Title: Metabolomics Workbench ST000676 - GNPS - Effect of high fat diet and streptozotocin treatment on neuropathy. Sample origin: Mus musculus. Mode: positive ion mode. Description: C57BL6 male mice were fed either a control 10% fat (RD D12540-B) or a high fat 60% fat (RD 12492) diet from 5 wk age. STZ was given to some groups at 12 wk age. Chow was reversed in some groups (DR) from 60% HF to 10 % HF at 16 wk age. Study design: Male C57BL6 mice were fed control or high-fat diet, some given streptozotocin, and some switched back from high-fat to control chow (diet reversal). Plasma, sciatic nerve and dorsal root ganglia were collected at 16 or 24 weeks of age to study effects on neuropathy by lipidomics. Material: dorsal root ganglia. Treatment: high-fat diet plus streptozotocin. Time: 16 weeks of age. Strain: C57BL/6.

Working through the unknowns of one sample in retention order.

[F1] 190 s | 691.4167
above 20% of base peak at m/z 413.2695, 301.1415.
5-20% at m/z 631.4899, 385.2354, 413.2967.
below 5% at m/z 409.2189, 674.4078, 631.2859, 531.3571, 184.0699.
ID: Ion formula probably C40H60NaO8+.
Peak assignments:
  409.2189 = C20H34NaO7+

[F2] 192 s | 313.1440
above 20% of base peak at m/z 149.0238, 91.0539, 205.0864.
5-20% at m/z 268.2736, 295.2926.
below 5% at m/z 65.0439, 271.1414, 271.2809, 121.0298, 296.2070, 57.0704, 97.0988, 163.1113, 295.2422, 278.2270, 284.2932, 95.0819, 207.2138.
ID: [M+H]+ of C19H20O4; probably Benzyl butyl phthalate, CCCCOC(=O)c1ccccc1C(=O)OCc1ccccc1 or a near isomer. Likely class: Benzene and substituted derivatives.
Peak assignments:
  205.0864 = C12H13O3+ (loss of C7H8O)
  149.0238 = C8H5O3+ (loss of C11H16O)
  91.0539 = C7H7+
Ranked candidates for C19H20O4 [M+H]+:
  Benzyl butyl phthalate, CCCCOC(=O)c1ccccc1C(=O)OCc1ccccc1 (44%)
  other (56%)

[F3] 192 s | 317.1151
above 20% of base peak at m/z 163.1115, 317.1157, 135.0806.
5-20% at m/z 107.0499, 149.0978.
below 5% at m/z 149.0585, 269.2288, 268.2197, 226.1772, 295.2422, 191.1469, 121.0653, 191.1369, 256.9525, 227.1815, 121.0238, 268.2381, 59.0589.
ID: [M+K]+ of C16H22O4; a weak lead is Dibutyl phthalate, CCCCOC(=O)c1ccccc1C(=O)OCCCC or something close to it. This ion alone may not settle the call.
Peak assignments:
  317.1157 = precursor
  163.1115 = C11H15O+ (loss of C5H7KO3)
  135.0806 = C9H11O+ (loss of C7H11KO3)
  107.0499 = C7H7O+

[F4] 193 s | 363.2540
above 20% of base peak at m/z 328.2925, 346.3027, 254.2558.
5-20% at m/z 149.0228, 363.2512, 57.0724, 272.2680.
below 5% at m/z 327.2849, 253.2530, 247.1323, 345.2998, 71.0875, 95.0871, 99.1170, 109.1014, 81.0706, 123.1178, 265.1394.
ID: Ion formula probably C22H35O4+. Much of the strong signal is not assigned to this ion.

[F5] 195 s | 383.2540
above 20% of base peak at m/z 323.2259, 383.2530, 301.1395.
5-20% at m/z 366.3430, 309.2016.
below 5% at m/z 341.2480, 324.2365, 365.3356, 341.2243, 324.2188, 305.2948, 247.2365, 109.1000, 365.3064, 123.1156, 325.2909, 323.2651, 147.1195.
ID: Ion formula probably C20H40KO4+. This ion alone may not settle the call.

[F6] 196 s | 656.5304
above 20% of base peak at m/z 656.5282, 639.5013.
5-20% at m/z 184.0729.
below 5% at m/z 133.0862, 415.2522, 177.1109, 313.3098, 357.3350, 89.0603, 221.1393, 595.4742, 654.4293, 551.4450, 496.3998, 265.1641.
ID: [M+NH4]+ of C34H70O10; a weak lead is CCCCCCCCCCCCCCCCOCCOCCOCCOCCOCCOCCOCCOCCOCCO or something close to it. This scan alone may not settle the call.
Peak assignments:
  656.5282 = precursor
  639.5013 = C34H71O10+ (loss of NH3)
  415.2522 = C18H39O10+
  357.3350 = C22H45O3+
  313.3098 = C20H41O2+
Ranked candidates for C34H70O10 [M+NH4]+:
  CCCCCCCCCCCCCCCCOCCOCCOCCOCCOCCOCCOCCOCCOCCO (54%)
  other (46%)

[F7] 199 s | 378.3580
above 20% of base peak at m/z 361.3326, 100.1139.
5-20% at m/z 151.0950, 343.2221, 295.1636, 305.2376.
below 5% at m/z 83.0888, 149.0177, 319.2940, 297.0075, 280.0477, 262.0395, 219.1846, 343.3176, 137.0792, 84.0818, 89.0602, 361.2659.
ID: [M+NH4]+ of C21H44O4; a weak lead is 2-[2-(2-pentadecoxyethoxy)ethoxy]ethanol, CCCCCCCCCCCCCCCOCCOCCOCCO or something close to it.
Peak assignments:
  361.3326 = C21H45O4+ (loss of NH3)
Ranked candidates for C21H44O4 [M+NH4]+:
  2-[2-(2-pentadecoxyethoxy)ethoxy]ethanol, CCCCCCCCCCCCCCCOCCOCCOCCO (52%)
  other (48%)

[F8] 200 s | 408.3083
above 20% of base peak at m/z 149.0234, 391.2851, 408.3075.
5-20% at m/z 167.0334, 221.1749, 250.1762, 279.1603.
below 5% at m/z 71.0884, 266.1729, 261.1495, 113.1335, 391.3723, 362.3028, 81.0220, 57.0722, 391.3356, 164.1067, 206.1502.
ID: Ion C24H42NO4+, likely [M+NH4]+ of C24H38O4; structure open. Likely class: Benzene and substituted derivatives.
Peak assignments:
  408.3075 = precursor
  391.2851 = C24H39O4+ (loss of NH3)
  279.1603 = C16H23O4+ (loss of C8H19N)
  221.1749 = C11H25O4+ (loss of C13H17N)
  167.0334 = C8H7O4+
  149.0234 = C8H5O3+
Ranked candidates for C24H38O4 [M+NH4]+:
  Bis(2-ethylhexyl) terephthalate, CCCCC(CC)COC(=O)c1ccc(C(=O)OCC(CC)CCCC)cc1 (30%)
  bis(2-ethylhexyl) benzene-1,3-dicarboxylate, CCCCC(CC)COC(=O)c1cccc(C(=O)OCC(CC)CCCC)c1 (9%)
  dioctyl benzene-1,4-dicarboxylate, CCCCCCCCOC(=O)c1ccc(C(=O)OCCCCCCCC)cc1 (6%)
  bis(6-methylheptyl) benzene-1,3-dicarboxylate, CC(C)CCCCCOC(=O)c1cccc(C(=O)OCCCCCC(C)C)c1 (4%)
  dioctyl benzene-1,3-dicarboxylate, CCCCCCCCOC(=O)c1cccc(C(=O)OCCCCCCCC)c1 (4%)
  other (47%)
